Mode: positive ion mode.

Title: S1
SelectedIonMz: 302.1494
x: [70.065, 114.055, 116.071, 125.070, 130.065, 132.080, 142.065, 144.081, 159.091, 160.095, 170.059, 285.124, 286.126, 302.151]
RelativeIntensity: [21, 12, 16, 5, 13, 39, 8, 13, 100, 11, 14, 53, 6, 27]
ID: Likely trp-pro, NC(Cc1c[nH]c2ccccc12)C(=O)N1CCCC1C(=O)O or a close isomer (C16H19N3O3, [M+H]+). Confidence 0.84. Retention time: 1.8 min.
Candidates for C16H19N3O3 [M+H]+, with the chance of each: trp-pro, NC(Cc1c[nH]c2ccccc12)C(=O)N1CCCC1C(=O)O, p=84% | something else, p=16%
Annotated peaks: m/z 70.065 C4H8N+ | m/z 114.055 C5H8NO2+ | m/z 116.071 C5H10NO2+ | m/z 125.070 C6H9N2O+ | m/z 130.065 C9H8N+ | m/z 132.080 C9H10N+ | m/z 142.065 C10H8N+ | m/z 144.081 C10H10N+ | m/z 159.091 C10H11N2+ | m/z 170.059 C11H8NO+ | m/z 285.124 C16H17N2O3+ | m/z 302.151 precursor

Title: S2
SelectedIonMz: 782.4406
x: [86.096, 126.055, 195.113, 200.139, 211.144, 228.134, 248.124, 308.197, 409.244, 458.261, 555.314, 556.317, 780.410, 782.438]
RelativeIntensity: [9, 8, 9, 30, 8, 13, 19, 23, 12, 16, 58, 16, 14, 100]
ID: [M+H]+ of C35H59N9O11; a weak lead is CCC(C)C(NC(=O)C(N)CC(N)=O)C(=O)N1CCCC1C(=O)N1CCCC1C(=O)NC(CC(C)C)C(=O)NC(C(=O)NC(CCC(N)=O)C(=O)O)C(C)O or something close to it. Class: Polypeptides. Confidence 0.52. Retention time: 4.5 min.
Candidates for C35H59N9O11 [M+H]+, with the chance of each: CCC(C)C(NC(=O)C(N)CC(N)=O)C(=O)N1CCCC1C(=O)N1CCCC1C(=O)NC(CC(C)C)C(=O)NC(C(=O)NC(CCC(N)=O)C(=O)O)C(C)O, p=43% | something else, p=57%
Annotated peaks: m/z 86.096 C5H12N+ | m/z 126.055 C6H8NO2+ | m/z 195.113 C10H15N2O2+ | m/z 200.139 C9H18N3O2+ | m/z 211.144 C11H19N2O2+ | m/z 228.134 C10H18N3O3+ | m/z 308.197 C16H26N3O3+ | m/z 782.438 precursor

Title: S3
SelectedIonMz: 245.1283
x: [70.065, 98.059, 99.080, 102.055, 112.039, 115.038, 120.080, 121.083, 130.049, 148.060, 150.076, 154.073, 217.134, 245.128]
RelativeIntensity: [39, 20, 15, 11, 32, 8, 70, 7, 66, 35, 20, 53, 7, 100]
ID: Likely cyclo(L-Phe-D-Pro), O=C1NC(Cc2ccccc2)C(=O)N2CCCC12 or a close isomer (C14H16N2O2, [M+H]+). Confidence 0.74. Retention time: 4.7 min.
Candidates for C14H16N2O2 [M+H]+, with the chance of each: cyclo(L-Phe-D-Pro), O=C1NC(Cc2ccccc2)C(=O)N2CCCC12, p=33% | something else, p=67%
Annotated peaks: m/z 70.065 C4H8N+ | m/z 98.059 C5H8NO+ | m/z 99.080 C6H11O+ | m/z 102.055 C4H8NO2+ | m/z 112.039 C5H6NO2+ | m/z 120.080 C8H10N+ | m/z 217.134 C13H17N2O+ | m/z 245.128 precursor

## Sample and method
Source: Burkholderia cenocepacia
Acquired on: impact II
This injection: method: positive mode, impact II; medium: M9 minimal medium; extract: C18 SPE; strain: J2315
Title: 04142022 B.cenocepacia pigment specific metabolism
